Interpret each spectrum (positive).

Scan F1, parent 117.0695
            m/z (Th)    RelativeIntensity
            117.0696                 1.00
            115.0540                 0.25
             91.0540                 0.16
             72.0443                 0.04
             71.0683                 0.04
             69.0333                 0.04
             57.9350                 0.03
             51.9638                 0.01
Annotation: Ion formula C9H9+; adduct and structure open. Retention time: 12.3 min.

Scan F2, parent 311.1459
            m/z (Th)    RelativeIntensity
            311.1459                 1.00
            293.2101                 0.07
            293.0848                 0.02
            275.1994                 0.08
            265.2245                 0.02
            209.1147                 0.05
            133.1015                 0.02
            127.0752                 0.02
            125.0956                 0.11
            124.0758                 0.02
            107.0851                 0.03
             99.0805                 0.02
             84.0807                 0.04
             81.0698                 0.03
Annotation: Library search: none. No confident formula. Small ions: 133.1015 C10H13+, 127.0752 C7H11O2+, 125.0956 C8H13O+, 107.0851 C8H11+, 99.0805 C6H11O+, 84.0807 C5H10N+, 81.0698 C6H9+. Retention time: 11.7 min.

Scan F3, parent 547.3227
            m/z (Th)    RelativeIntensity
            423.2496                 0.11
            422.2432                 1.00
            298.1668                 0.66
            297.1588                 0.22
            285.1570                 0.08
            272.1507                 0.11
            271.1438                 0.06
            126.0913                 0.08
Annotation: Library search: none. No confident formula. Small ions: 126.0913 C7H12NO+. Retention time: 12.0 min.

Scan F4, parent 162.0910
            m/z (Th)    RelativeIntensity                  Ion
            162.0908                 0.53          precursor
            144.0806                 1.00           C10H10N+
            134.0596                 0.07            C8H8NO+
Annotation: Likely formula C10H11NO ([M+H]+, ion C10H12NO+). (p = 0.73). Retention time: 11.6 min.
Candidates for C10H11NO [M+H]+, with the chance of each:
- Indole-3-ethanol, OCCc1c[nH]c2ccccc12, p=0.33
- Dereplicator Identification - Pediculine, CC1C=C(CO)c2ccncc21, p=0.09
- other, p=0.58

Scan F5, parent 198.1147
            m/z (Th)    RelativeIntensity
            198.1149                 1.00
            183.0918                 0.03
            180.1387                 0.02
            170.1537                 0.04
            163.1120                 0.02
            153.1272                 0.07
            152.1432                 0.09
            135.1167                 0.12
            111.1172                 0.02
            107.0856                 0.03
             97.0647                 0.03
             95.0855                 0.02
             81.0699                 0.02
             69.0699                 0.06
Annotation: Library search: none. No confident formula. Retention time: 11.5 min.

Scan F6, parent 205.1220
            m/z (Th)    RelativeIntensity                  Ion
            205.1218                 0.38          precursor
            187.1483                 0.05
            177.0908                 0.09          C11H13O2+
            163.0751                 1.00          C10H11O2+
            159.1166                 0.64            C12H15+
            155.0699                 0.05
            149.0231                 0.08
            145.1010                 0.05            C11H13+
            131.0853                 0.04            C10H11+
            119.0855                 0.05             C9H11+
            117.0698                 0.08              C9H9+
            107.0489                 0.14             C7H7O+
Annotation: [M+H-H2O]+ of C13H18O3; best candidate, uncertain: 2-Hydroxyibuprofen, CC(C(=O)O)c1ccc(CC(C)(C)O)cc1. Class: Phenylpropanoic acids. (p = 0.58). Retention time: 12.2 min.
Candidates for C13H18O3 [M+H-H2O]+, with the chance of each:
- 2-Hydroxyibuprofen, CC(C(=O)O)c1ccc(CC(C)(C)O)cc1, p=0.58
- 1-Hydroxyibuprofen, CC(C(=O)O)c1ccc(C(O)C(C)C)cc1, p=0.03
- other, p=0.39

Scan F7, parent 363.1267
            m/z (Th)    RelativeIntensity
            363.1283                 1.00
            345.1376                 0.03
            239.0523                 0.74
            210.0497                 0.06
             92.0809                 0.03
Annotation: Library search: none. Formula candidates: C20H19N4OS+ (score 0.33, explains 50%). Retention time: 11.6 min.

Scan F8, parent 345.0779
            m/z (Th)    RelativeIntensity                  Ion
            345.0775                 0.13          precursor
            327.0675                 0.62         C18H15O4S+
            309.0575                 0.08         C18H13O3S+
            299.0717                 0.12
            285.0573                 0.16         C16H13O3S+
            267.0468                 0.06         C16H11O2S+
            220.0963                 0.07
            179.0158                 1.00           C9H7O2S+
            163.0753                 0.07          C10H11O2+
            149.0593                 0.09            C9H9O2+
Annotation: Tentative composition C18H17O5S+. (p = 0.79). Retention time: 11.8 min.

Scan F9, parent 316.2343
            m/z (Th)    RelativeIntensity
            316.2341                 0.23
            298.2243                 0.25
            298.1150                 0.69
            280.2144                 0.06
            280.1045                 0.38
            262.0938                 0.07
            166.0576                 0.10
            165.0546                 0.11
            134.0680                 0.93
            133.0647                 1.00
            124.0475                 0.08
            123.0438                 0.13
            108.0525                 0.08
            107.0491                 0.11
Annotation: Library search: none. No confident formula. Neutral losses: H2O to 298.2243. Small ions: 107.0491 C7H7O+. Retention time: 11.7 min.

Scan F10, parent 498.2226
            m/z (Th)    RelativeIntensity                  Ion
            498.2200                 0.14          precursor
            480.2118                 0.17        C26H30N3O6+
            436.2198                 0.10
            373.1364                 0.21
            355.1297                 0.11
            305.1488                 1.00        C16H21N2O4+
            303.1341                 0.38        C16H19N2O4+
            291.1698                 0.14        C16H23N2O3+
            287.1389                 0.52        C16H19N2O3+
            286.1307                 0.09
            273.1597                 0.33        C16H21N2O2+
            257.1287                 0.18        C15H17N2O2+
            166.0861                 0.92          C9H12NO2+
            148.0755                 0.30           C9H10NO+
Annotation: Tentative composition C26H32N3O7+. (p = 0.73). Retention time: 12.1 min.

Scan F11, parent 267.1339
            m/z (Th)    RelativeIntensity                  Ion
            253.1178                 1.00        C12H17N2O4+
            249.1838                 0.06
            249.1478                 0.08
            225.1225                 0.11        C11H17N2O3+
            225.0912                 0.05
            153.0546                 0.05            C8H9O3+
            109.1011                 0.05             C8H13+
             95.0855                 0.04             C7H11+
Annotation: Tentative composition C13H19N2O4+. (p = 0.50). Retention time: 12.1 min.

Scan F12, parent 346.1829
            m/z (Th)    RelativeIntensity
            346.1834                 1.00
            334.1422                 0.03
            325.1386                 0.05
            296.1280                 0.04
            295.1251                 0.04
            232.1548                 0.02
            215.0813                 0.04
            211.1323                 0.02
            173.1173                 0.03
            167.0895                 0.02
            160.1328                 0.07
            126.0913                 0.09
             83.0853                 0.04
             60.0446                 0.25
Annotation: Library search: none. Formula candidates: C20H28NO2S+ (score 0.25, explains 46%). Small ions: 173.1173 C9H17O3+, 160.1328 C8H18NO2+, 126.0913 C7H12NO+, 83.0853 C6H11+, 60.0446 C2H6NO+. Retention time: 11.5 min.

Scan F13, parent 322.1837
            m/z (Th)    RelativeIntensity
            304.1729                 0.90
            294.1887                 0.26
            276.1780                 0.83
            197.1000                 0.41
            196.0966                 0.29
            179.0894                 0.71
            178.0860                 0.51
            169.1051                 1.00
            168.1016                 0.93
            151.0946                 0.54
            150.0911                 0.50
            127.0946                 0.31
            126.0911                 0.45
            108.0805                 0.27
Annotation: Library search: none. No confident formula. Neutral losses: H2O to 304.1729, CO to 294.1887, CH2O2 to 276.1780. Small ions: 150.0911 C9H12NO+, 126.0911 C7H12NO+, 108.0805 C7H10N+. Retention time: 11.6 min.

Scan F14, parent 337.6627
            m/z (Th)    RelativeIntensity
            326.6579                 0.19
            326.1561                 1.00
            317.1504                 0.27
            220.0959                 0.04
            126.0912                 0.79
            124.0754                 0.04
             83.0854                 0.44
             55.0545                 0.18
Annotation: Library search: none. No confident formula. Small ions: 126.0912 C7H12NO+, 83.0854 C6H11+, 55.0545 C4H7+. Retention time: 11.5 min.

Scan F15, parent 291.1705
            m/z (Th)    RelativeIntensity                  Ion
            273.1847                 0.08
            259.1436                 1.00        C15H19N2O2+
            247.1301                 0.04
            244.1199                 0.12       C14H16N2O2+•
            166.0858                 0.08          C9H12NO2+
            137.0596                 0.05            C8H9O2+
Annotation: Tentative composition C16H23N2O3+. (p = 0.51). Retention time: 12.0 min.

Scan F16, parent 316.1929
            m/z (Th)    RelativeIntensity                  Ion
            299.1651                 0.14
            298.2235                 0.06
            293.1849                 0.16
            275.1747                 1.00
            253.1263                 0.07
            239.1643                 0.11          C14H23O3+
            233.1642                 0.06
            221.1533                 0.35          C14H21O2+
            203.1425                 0.12           C14H19O+
            185.1323                 0.12            C14H17+
            175.1479                 0.12            C13H19+
            150.0911                 0.84           C9H12NO+
            126.0913                 0.10           C7H12NO+
            107.0488                 0.07             C7H7O+
Annotation: Tentative composition C16H30NO3S+. A better scan would help confirm this. (p = 0.78). Retention time: 11.6 min.

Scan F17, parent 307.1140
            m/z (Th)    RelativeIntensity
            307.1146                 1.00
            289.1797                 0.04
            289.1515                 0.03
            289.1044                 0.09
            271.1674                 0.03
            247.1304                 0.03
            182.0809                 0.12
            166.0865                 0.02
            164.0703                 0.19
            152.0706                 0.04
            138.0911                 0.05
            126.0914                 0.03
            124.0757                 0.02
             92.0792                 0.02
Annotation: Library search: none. Formula candidates: C12H23N2O3S2+ (score 0.14, explains 57%). Neutral losses: H2O to 289.1044. Retention time: 11.5 min.

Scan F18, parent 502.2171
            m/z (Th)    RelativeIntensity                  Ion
            502.2164                 0.65          precursor
            484.2074                 0.61        C25H30N3O7+
            467.1797                 0.10        C25H27N2O7+
            466.1968                 0.15        C25H28N3O6+
            460.2070                 1.00        C23H30N3O7+
            454.1939                 0.10
            436.1843                 0.24       C21H28N2O8+•
            394.1754                 0.18        C22H24N3O4+
            384.1915                 0.26        C21H26N3O4+
            361.1382                 0.19        C18H21N2O6+
            347.1237                 0.23        C17H19N2O6+
            345.1432                 0.09        C18H21N2O5+
            126.0909                 0.12           C7H12NO+
            124.0755                 0.13           C7H10NO+
Annotation: Tentative composition C25H32N3O8+. (p = 0.84). Retention time: 11.6 min.

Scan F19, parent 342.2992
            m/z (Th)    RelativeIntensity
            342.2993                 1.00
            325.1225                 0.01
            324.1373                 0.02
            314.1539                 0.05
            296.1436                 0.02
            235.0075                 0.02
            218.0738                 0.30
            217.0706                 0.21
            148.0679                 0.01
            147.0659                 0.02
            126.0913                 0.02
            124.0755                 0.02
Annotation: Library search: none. No confident formula. Small ions: 126.0913 C7H12NO+, 124.0755 C7H10NO+. Retention time: 11.5 min.

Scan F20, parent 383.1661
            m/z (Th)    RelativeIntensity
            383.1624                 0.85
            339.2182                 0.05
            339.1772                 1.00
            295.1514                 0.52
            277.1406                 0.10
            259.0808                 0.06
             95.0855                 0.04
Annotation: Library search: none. Formula candidates: C17H28NaO8+ (score 0.12, explains 66%). Neutral losses: CO2 to 339.1772. Retention time: 12.1 min.

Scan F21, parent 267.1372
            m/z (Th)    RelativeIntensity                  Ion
            267.1389                 0.45          precursor
            173.0960                 0.09           C12H13O+
            159.0801                 0.15           C11H11O+
            147.0802                 0.20           C10H11O+
            135.0801                 0.06            C9H11O+
            133.0646                 0.33             C9H9O+
            121.0646                 0.13             C8H9O+
            107.0490                 1.00             C7H7O+
Annotation: Likely formula C18H18O2 ([M+H]+, ion C18H19O2+). (p = 0.78). Retention time: 11.7 min.
Candidates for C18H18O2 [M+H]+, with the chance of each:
- 4b,5,6,10b,11,12-hexahydrochrysene-2,8-diol, Oc1ccc2c(c1)CCC1c3ccc(O)cc3CCC21, p=0.08
- Oc1ccc2c(c1)CCC1(C2)Cc2ccc(O)cc2C1, p=0.05
- Oc1ccc2c(c1)CC1(CC2)Cc2ccc(O)cc2C1, p=0.04
- other, p=0.83

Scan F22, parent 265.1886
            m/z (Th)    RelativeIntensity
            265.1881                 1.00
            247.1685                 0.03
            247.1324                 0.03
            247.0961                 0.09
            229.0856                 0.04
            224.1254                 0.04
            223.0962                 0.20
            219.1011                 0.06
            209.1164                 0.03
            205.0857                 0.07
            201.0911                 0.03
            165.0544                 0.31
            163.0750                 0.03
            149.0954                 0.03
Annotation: Ion formula C13H26N2NaO2+; adduct and structure open. Another ion of the same compound would help confirm this. Retention time: 11.8 min.

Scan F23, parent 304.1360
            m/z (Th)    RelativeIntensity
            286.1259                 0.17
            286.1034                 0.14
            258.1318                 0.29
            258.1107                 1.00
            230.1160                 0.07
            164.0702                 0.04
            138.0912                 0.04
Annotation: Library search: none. No confident formula. Neutral losses: H2O to 286.1259, CH2O2 to 258.1318. Retention time: 11.5 min.

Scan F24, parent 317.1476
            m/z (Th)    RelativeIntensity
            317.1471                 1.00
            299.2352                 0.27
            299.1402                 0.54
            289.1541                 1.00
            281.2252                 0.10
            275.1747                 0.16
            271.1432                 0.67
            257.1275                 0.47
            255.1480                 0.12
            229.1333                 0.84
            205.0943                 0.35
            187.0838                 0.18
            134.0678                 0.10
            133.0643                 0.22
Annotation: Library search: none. No confident formula. Neutral losses: CH2O2 to 271.1432, C2H4O2 to 257.1275. Retention time: 11.8 min.

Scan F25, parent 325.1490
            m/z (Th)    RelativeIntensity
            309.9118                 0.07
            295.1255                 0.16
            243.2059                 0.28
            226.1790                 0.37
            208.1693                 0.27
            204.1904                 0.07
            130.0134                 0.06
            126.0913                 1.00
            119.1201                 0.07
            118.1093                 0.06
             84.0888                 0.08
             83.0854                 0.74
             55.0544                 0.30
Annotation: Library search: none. No confident formula. Small ions: 126.0913 C7H12NO+, 83.0854 C6H11+, 55.0544 C4H7+. Retention time: 11.5 min.

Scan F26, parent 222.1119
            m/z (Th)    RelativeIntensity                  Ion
            222.1118                 0.37          precursor
            204.1462                 0.07
            194.1172                 1.00         C11H16NO2+
            176.1077                 0.05          C11H14NO+
            176.0792                 0.06
            148.1118                 0.17           C10H14N+
            148.0833                 0.04
            138.0548                 0.55           C7H8NO2+
            113.0595                 0.12            C6H9O2+
            110.0600                 0.28            C6H8NO+
             95.0491                 0.04             C6H7O+
             94.0652                 0.04             C6H8N+
             82.0650                 0.26             C5H8N+
Annotation: Likely formula C12H15NO3 ([M+H]+, ion C12H16NO3+). A better scan would help confirm this. (p = 0.75). Retention time: 11.9 min.
Candidates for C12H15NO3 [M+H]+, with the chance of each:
- CCC(C)C1C(=O)OCc2ccc(C=O)n21, p=0.37
- Cc1ccc(C=O)n1C1C(=O)OC(C)C1C (in silico), p=0.03
- other, p=0.60

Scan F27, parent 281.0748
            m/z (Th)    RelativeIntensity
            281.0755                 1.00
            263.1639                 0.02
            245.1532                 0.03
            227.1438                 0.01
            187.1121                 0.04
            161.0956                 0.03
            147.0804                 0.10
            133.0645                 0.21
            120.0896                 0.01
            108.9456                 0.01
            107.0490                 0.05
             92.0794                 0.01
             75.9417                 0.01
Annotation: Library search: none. Formula candidates: C15H18ClOS+ (score 0.10, explains 51%). Small ions: 107.0490 C7H7O+. Retention time: 12.3 min.

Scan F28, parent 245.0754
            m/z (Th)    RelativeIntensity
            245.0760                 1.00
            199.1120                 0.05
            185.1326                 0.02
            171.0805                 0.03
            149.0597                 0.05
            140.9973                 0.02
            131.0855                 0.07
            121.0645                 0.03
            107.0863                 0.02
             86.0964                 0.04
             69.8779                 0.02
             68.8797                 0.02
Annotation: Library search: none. No confident formula. Small ions: 131.0855 C10H11+, 86.0964 C5H12N+. Retention time: 11.6 min.

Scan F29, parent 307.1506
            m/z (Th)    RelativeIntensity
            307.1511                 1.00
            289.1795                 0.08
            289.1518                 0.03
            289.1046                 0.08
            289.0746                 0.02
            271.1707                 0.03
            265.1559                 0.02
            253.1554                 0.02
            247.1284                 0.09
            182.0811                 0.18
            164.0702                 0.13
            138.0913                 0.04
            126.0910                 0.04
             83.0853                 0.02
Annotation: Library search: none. No confident formula. Small ions: 138.0913 C8H12NO+, 126.0910 C7H12NO+, 83.0853 C6H11+. Retention time: 11.5 min.

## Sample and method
Organism: Homo sapiens
Sample metadata: treatment: omnivore diet; method: LC-MS/MS positive, data-dependent MS2 setting IE2; extract: wet; material: stool
Dataset: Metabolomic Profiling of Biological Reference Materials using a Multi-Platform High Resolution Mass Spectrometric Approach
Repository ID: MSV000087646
